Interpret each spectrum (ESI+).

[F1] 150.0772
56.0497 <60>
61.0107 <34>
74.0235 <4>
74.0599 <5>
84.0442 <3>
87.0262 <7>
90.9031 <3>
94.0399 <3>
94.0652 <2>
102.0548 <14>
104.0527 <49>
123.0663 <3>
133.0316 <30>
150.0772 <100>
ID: [M+H]+ of C6H7N5, probably CNc1ncnc2nc[nH]c12. tR 65 s.

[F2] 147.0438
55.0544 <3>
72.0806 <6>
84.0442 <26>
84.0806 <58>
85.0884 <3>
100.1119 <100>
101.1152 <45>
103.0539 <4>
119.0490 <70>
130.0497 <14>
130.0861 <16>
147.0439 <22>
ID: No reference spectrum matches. No confident formula. Mass differences fit CO to 119.0490. Small ions: 84.0806 C5H10N+, 84.0442 C4H6NO+, 72.0806 C4H10N+. Often a marker: 84.0806 (lysine or pipecolate immonium), 84.0442 (glutamate or glutamine fragment); isomers are possible. tR 66 s.

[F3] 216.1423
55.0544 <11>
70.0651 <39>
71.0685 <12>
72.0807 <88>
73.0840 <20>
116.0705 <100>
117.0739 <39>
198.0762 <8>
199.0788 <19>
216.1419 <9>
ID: Ion formula C10H19N2O3+; adduct and structure open. Class: Carboxylic acids and derivatives. The selected precursor is its M+1 isotope peak. (p = 0.98). tR 95 s.

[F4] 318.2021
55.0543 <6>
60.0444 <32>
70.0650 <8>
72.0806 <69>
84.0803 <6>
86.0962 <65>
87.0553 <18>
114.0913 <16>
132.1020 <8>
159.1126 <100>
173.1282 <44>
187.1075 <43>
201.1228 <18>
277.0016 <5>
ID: [M+H]+ of C14H27N3O5; a weak lead is Ser-Val-Leu, CC(C)CC(NC(=O)C(NC(=O)C(N)CO)C(C)C)C(=O)O or something close to it. Class: Carboxylic acids and derivatives. (p = 0.52). tR 227 s.
Peak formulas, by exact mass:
- 201.1228 C9H17N2O3+
- 187.1075 C8H15N2O3+
- 173.1282 C8H17N2O2+
- 159.1126 C7H15N2O2+
- 132.1020 C6H14NO2+
- 114.0913 C6H12NO+
- 87.0553 C3H7N2O+
- 86.0962 C5H12N+
- 84.0803 C5H10N+
- 72.0806 C4H10N+
- 70.0650 C4H8N+
- 60.0444 C2H6NO+
- 55.0543 C4H7+
Structure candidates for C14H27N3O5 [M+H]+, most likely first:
- Ser-Val-Ile, CCC(C)C(NC(=O)C(NC(=O)C(N)CO)C(C)C)C(=O)O: 0.20
- Ser-Val-Leu, CC(C)CC(NC(=O)C(NC(=O)C(N)CO)C(C)C)C(=O)O: 0.15
- Ser-Leu-Val, CC(C)CC(NC(=O)C(N)CO)C(=O)NC(C(=O)O)C(C)C: 0.07
- something else: 0.58

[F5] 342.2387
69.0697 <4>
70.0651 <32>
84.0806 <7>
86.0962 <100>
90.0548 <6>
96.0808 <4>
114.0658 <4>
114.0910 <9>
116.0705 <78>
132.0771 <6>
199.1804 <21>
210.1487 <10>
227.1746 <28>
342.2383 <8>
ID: [M+H]+ of C17H31N3O4; a weak lead is Ile-Ile-Pro, CCC(C)C(N)C(=O)NC(C(=O)N1CCCC1C(=O)O)C(C)CC or something close to it. Class: Carboxylic acids and derivatives. (p = 0.52). tR 243 s.
Peak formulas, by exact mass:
- 342.2383 C17H32N3O4+ precursor
- 227.1746 C12H23N2O2+
- 210.1487 C12H20NO2+
- 199.1804 C11H23N2O+
- 132.0771 C4H10N3O2+
- 116.0705 C5H10NO2+
- 114.0910 C6H12NO+
- 114.0658 C4H8N3O+
- 96.0808 C6H10N+
- 90.0548 C3H8NO2+
- 86.0962 C5H12N+
- 84.0806 C5H10N+
- 70.0651 C4H8N+
- 69.0697 C5H9+
Structure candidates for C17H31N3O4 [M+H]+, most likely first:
- Ile-Ile-Pro, CCC(C)C(N)C(=O)NC(C(=O)N1CCCC1C(=O)O)C(C)CC: 0.25
- Ile-Leu-Pro, CCC(C)C(N)C(=O)NC(CC(C)C)C(=O)N1CCCC1C(=O)O: 0.08
- Leu-Ile-Pro, CCC(C)C(NC(=O)C(N)CC(C)C)C(=O)N1CCCC1C(=O)O: 0.05
- Leu-Leu-Pro, CC(C)CC(N)C(=O)NC(CC(C)C)C(=O)N1CCCC1C(=O)O: 0.05
- something else: 0.57

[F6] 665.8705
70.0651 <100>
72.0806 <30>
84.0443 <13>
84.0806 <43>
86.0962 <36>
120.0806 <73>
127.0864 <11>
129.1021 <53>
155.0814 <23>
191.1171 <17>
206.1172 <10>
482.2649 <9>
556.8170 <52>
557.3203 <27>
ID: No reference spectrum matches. No confident formula. Small ions: 155.0814 C7H11N2O2+, 129.1021 C6H13N2O+, 127.0864 C6H11N2O+, 120.0806 C8H10N+, 86.0962 C5H12N+, 84.0806 C5H10N+, 84.0443 C4H6NO+, 72.0806 C4H10N+, 70.0651 C4H8N+. Often a marker: 120.0806 (phenylalanine immonium), 86.0962 (leucine or isoleucine immonium), 84.0806 (lysine or pipecolate immonium); isomers are possible. tR 268 s.

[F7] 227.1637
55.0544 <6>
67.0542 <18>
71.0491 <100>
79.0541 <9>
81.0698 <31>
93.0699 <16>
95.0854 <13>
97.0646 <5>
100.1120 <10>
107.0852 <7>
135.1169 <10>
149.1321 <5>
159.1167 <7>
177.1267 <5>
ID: Tentatively the lipid FA 12:2;O methyl ester (C13H22O3, [M+H]+). (p = 0.59). tR 351 s.
Peak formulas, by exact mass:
- 177.1267 C12H17O+ (CH6O2 lost)
- 159.1167 C12H15+ (CH8O3 lost)
- 149.1321 C11H17+ (C2H6O3 lost)
- 135.1169 C10H15+ (C3H8O3 lost)
- 107.0852 C8H11+
- 97.0646 C6H9O+
- 95.0854 C7H11+
- 93.0699 C7H9+
- 81.0698 C6H9+
- 79.0541 C6H7+
- 71.0491 C4H7O+
- 67.0542 C5H7+
- 55.0544 C4H7+

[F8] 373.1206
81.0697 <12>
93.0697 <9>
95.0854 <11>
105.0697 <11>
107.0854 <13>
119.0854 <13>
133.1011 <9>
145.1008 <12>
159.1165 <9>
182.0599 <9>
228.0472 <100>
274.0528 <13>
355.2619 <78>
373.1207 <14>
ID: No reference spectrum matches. No confident formula. Small ions: 159.1165 C12H15+, 145.1008 C11H13+, 133.1011 C10H13+, 119.0854 C9H11+, 107.0854 C8H11+, 105.0697 C8H9+, 95.0854 C7H11+, 93.0697 C7H9+, 81.0697 C6H9+. tR 352 s.

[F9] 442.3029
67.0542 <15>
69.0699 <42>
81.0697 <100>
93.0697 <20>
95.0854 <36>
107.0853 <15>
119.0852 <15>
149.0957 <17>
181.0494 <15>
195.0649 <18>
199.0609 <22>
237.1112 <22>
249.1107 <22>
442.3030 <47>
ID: Ion C28H41O4+, likely [M+H]+ of C28H40O4; structure open. The selected precursor is its M+1 isotope peak. (p = 0.74). tR 435 s.

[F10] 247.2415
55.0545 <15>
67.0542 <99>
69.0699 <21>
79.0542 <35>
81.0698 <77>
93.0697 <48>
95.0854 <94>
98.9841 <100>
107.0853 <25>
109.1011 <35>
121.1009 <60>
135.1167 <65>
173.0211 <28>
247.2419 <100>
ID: Ion formula C18H31+; adduct and structure open. (p = 0.94). tR 450 s.
Peak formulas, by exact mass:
- 247.2419 C18H31+ precursor
- 135.1167 C10H15+
- 121.1009 C9H13+
- 109.1011 C8H13+
- 107.0853 C8H11+
- 95.0854 C7H11+
- 93.0697 C7H9+
- 81.0698 C6H9+
- 79.0542 C6H7+
- 69.0699 C5H9+
- 67.0542 C5H7+
- 55.0545 C4H7+

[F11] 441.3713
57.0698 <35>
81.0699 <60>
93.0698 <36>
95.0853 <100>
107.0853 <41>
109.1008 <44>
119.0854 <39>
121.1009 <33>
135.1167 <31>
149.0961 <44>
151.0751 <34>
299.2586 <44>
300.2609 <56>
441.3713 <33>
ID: Ion C30H49O2+, likely [M+H]+ of C30H48O2; structure open. Class: Prenol lipids. (p = 0.81). tR 453 s.
Peak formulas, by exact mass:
- 441.3713 C30H49O2+ precursor
- 151.0751 C9H11O2+
- 149.0961 C10H13O+
- 135.1167 C10H15+
- 121.1009 C9H13+
- 119.0854 C9H11+
- 109.1008 C8H13+
- 107.0853 C8H11+
- 95.0853 C7H11+
- 93.0698 C7H9+
- 81.0699 C6H9+
- 57.0698 C4H9+
Structure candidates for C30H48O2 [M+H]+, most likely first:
- Canophyllal, CC1C(=O)CCC2C1(C)CCC1C2(C)CCC2(C)C3CC(C)(C)CCC3(C=O)CCC12C: 0.05
- Soyaspongenol C, CC1(C)C=CC2(C)CCC3(C)C(=CCC4C5(C)CCC(O)C(C)(CO)C5CCC43C)C2C1: 0.04
- allobetulone, CC1(C)CCC23CCC4(C)C(CCC5C6(C)CCC(=O)C(C)(C)C6CCC54C)C2C1OC3: 0.04
- betulone, C=C(C)C1CCC2(CO)CCC3(C)C(CCC4C5(C)CCC(=O)C(C)(C)C5CCC43C)C12: 0.04
- something else: 0.83

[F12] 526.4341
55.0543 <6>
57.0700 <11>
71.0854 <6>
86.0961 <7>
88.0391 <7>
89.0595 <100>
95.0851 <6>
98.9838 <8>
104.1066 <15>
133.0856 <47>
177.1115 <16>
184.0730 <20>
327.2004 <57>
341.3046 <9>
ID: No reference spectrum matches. No confident formula. Small ions: 133.0856 C6H13O3+, 104.1066 C5H14NO+, 95.0851 C7H11+, 89.0595 C4H9O2+, 88.0391 C3H6NO2+, 86.0961 C5H12N+, 71.0854 C5H11+, 57.0700 C4H9+, 55.0543 C4H7+. Often a marker: 133.0856 (polyethylene glycol unit), 89.0595 (polyethylene glycol unit); isomers are possible. tR 492 s.

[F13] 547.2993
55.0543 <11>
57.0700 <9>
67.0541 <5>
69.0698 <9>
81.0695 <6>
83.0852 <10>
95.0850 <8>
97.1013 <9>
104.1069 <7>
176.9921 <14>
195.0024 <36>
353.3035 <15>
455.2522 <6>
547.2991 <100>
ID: Tentatively the lipid LPG 19:1 (C25H49O9P, [M+Na]+). (p = 0.54). tR 522 s.
Peak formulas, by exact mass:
- 547.2991 C25H49NaO9P+ precursor
- 455.2522 C22H41NaO6P+ (C3H8O3 lost)
- 195.0024 C3H9NaO6P+
- 176.9921 C3H7NaO5P+
- 97.1013 C7H13+
- 95.0850 C7H11+
- 83.0852 C6H11+
- 81.0695 C6H9+
- 69.0698 C5H9+
- 67.0541 C5H7+
- 57.0700 C4H9+
- 55.0543 C4H7+

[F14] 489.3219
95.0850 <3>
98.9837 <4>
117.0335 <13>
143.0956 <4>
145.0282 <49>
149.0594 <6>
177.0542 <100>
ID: Ion formula probably C29H45O6+. Class: Cinnamic acids and derivatives. (p = 0.72). tR 526 s.
Peak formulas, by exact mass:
- 177.0542 C10H9O3+
- 149.0594 C9H9O2+
- 145.0282 C9H5O2+
- 117.0335 C8H5O+

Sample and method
Sample origin: Mus musculus
MS platform: Q Exactive
Material: feces
Extract: 70% methanol
Genotype: heterozygous Baat knockout
Dataset: BAAT knockout mouse metabolome
Keywords: Mouse, bile acid, BAAT
